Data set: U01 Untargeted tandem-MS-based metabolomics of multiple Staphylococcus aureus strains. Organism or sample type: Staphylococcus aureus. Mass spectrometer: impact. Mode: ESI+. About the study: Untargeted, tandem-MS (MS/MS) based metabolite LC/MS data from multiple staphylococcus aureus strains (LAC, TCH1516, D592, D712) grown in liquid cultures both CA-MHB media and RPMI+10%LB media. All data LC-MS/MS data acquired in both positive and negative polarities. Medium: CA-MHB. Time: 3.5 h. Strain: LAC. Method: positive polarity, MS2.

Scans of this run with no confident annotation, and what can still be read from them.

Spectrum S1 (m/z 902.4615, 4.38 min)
120.080 (58) [C8H10N+] 155.082 (31) 184.107 (63) [C8H14N3O2+] 201.122 (45) [C9H17N2O3+] 212.103 (380) [C9H14N3O3+] 213.106 (42) 229.155 (876) [C11H21N2O3+] 230.159 (105)
245.124 (34) 309.152 (34) 332.128 (75) 343.199 (67) 350.135 (240) 423.222 (31) 428.212 (41) 435.223 (96)
440.250 (999) 441.253 (192) 442.254 (31) 447.186 (49) 463.217 (95) 527.281 (70) 530.298 (61) 560.270 (48)
657.283 (31) 674.315 (97) 675.321 (30) 689.432 (44) 885.443 (37) 902.462 (367) [precursor]
Identity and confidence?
Tentatively CCC(C)C(NC(=O)C1CCCN1C(=O)C(CC(N)=O)NC(=O)C1CCCN1C(=O)C(NC(=O)C(CC(=O)O)NC(=O)C(CO)NC(=O)C(N)Cc1ccccc1)C(C)CC)C(=O)O or a related isomer (C42H63N9O13, [M+H]+). Confidence 0.51.
Candidates for C42H63N9O13 [M+H]+, with the chance of each: CCC(C)C(NC(=O)C1CCCN1C(=O)C(CC(N)=O)NC(=O)C1CCCN1C(=O)C(NC(=O)C(CC(=O)O)NC(=O)C(CO)NC(=O)C(N)Cc1ccccc1)C(C)CC)C(=O)O (28%); other (72%)

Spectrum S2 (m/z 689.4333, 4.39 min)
110.070 (122) [C5H8N3+] 178.134 (50) [C10H16N3+] 183.148 (93) [C10H19N2O+] 211.144 (110) [C11H19N2O2+] 223.155 (351) [C11H19N4O+] 224.158 (48) 229.154 (999) [C11H21N2O3+] 230.158 (112)
251.150 (475) [C12H19N4O2+] 252.153 (62) 342.237 (42) 433.291 (34) 439.290 (221) 440.294 (55) 461.285 (159) 462.288 (42)
689.432 (326) [precursor]
Best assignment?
Tentatively CC(C)CC(NC(=O)C1CCCN1C(=O)C(CC(C)C)NC(=O)C1CCCN1C(=O)C(CC(C)C)NC(=O)C(N)Cc1cnc[nH]1)C(=O)O or a related isomer (C34H56N8O7, [M+H]+). Confidence 0.51.
Candidates for C34H56N8O7 [M+H]+, with the chance of each: CC(C)CC(NC(=O)C1CCCN1C(=O)C(CC(C)C)NC(=O)C1CCCN1C(=O)C(CC(C)C)NC(=O)C(N)Cc1cnc[nH]1)C(=O)O (31%); CC(C)CC(N)C(=O)NC(Cc1cnc[nH]1)C(=O)NC(CC(C)C)C(=O)N1CCCC1C(=O)NC(CC(C)C)C(=O)N1CCCC1C(=O)O (4%); other (65%)

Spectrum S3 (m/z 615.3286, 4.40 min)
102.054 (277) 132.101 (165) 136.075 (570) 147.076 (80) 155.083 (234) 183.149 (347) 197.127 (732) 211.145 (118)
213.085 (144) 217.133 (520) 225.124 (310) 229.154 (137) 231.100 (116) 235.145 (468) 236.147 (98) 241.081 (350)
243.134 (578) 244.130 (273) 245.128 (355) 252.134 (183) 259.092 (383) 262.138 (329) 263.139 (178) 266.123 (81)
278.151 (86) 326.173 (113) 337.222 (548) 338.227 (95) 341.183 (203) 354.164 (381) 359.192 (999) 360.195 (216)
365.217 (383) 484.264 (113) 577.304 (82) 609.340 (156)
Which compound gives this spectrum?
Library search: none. No confident formula. Fragments with one fitting formula: 102.054 C4H8NO2+.

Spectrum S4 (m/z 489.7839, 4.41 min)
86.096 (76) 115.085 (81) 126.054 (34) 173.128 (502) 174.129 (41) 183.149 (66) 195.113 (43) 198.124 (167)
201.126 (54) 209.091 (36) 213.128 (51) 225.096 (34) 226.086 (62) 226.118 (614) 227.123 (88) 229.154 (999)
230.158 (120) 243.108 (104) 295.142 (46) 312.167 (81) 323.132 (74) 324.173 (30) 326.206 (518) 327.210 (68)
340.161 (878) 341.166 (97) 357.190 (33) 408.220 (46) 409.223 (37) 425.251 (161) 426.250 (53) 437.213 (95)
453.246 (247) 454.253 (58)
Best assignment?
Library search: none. No confident formula. Fragments with one fitting formula: 115.085 C5H11N2O+, 86.096 C5H12N+.

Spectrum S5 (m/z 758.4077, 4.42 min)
169.133 (35) 199.107 (74) [C9H15N2O3+] 215.139 (58) [C10H19N2O3+] 217.133 (173) [C13H17N2O+] 227.103 (247) 228.105 (32) 229.118 (56) 229.154 (92) [C11H21N2O3+]
245.128 (141) [C14H17N2O2+] 247.129 (51) 251.150 (52) 268.165 (102) [C13H22N3O3+] 326.170 (44) 344.181 (999) 345.184 (182) 387.239 (40)
409.208 (34) 415.235 (31) 437.203 (54) 471.224 (37) 491.250 (62) 588.301 (360) 589.306 (135) 659.340 (33)
689.433 (77) 690.437 (34) 758.407 (100) [precursor]
Annotation?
Likely formula C37H55N7O10 ([M+H]+, ion C37H56N7O10+). Likely class: Carboxylic acids and derivatives. Confidence 0.86.
Candidates for C37H55N7O10 [M+H]+, with the chance of each: CC(NC(=O)C(N)C(C)C)C(=O)N1CCCC1C(=O)NC(Cc1ccccc1)C(=O)N1CCCC1C(=O)NC(CCC(=O)O)C(=O)NC(C(=O)O)C(C)C (in silico) (22%); other (78%)

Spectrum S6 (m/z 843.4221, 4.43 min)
155.080 (7) [C7H11N2O2+] 169.133 (15) [C9H17N2O+] 215.140 (29) 216.141 (9) 217.135 (6) 229.155 (11) 245.120 (5) 272.161 (13)
338.136 (6) 344.181 (23) 357.249 (7) 385.243 (7) 409.208 (15) 410.209 (8) 437.201 (26) 438.207 (16)
439.209 (7) 504.278 (5) 550.287 (16) 551.292 (9) 581.366 (6) 582.367 (6) 588.304 (11) 603.349 (51)
604.357 (12) 607.308 (12) 608.311 (8) 609.310 (7) 744.356 (41) 745.355 (16) 843.423 (999) [precursor]
Which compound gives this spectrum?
Likely formula C38H60N8O12 ([M+Na]+, ion C38H60N8NaO12+). Another ion of the same compound would help confirm this. Confidence 0.87.

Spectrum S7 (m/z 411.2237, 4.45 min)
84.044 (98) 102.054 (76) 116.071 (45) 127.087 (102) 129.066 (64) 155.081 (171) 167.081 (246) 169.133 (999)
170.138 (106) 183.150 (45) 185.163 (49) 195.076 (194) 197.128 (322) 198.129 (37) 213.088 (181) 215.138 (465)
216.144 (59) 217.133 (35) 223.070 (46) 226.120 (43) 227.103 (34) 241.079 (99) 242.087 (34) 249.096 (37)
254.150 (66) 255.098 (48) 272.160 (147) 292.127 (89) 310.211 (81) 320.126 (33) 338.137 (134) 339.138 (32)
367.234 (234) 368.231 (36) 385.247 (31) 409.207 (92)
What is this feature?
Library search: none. Ranked ion formulas (unconfirmed): C19H31N4O6+ (score 0.09, explains 92%). Losses from the precursor: CO2 to 367.234. Fragments with one fitting formula: 127.087 C6H11N2O+, 102.054 C4H8NO2+.

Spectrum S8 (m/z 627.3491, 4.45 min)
127.086 (38) 155.081 (176) [C7H11N2O2+] 183.149 (38) 217.134 (286) [C13H17N2O+] 218.137 (46) 229.155 (870) [C11H21N2O3+] 230.114 (39) 230.158 (93)
245.128 (188) [C14H17N2O2+] 246.131 (34) 252.136 (43) [C17H18NO+] 270.145 (46) [C12H20N3O4+] 286.176 (381) 287.180 (59) 302.148 (30) 337.222 (69)
340.133 (140) [C23H18NO2+] 383.229 (999) 384.232 (204) 385.236 (36) 399.202 (44) [C21H27N4O4+] 425.224 (64) [C21H33N2O7+] 527.799 (62) 528.301 (43) [C29H42N3O6+]
530.298 (103) 627.348 (338) [precursor]
What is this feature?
Ion formula probably C32H47N6O7+. This scan alone may not settle the call. Confidence 0.70.
Candidates for C32H46N6O7 [M+H]+, with the chance of each: Isoleucine, L-prolyl-phenylalanyl-prolylglycyl-prolyl-, CCC(C)C(NC(=O)C1CCCN1C(=O)CNC(=O)C1CCCN1C(=O)C(Cc1ccccc1)NC(=O)C1CCCN1)C(=O)O (24%); other (76%)
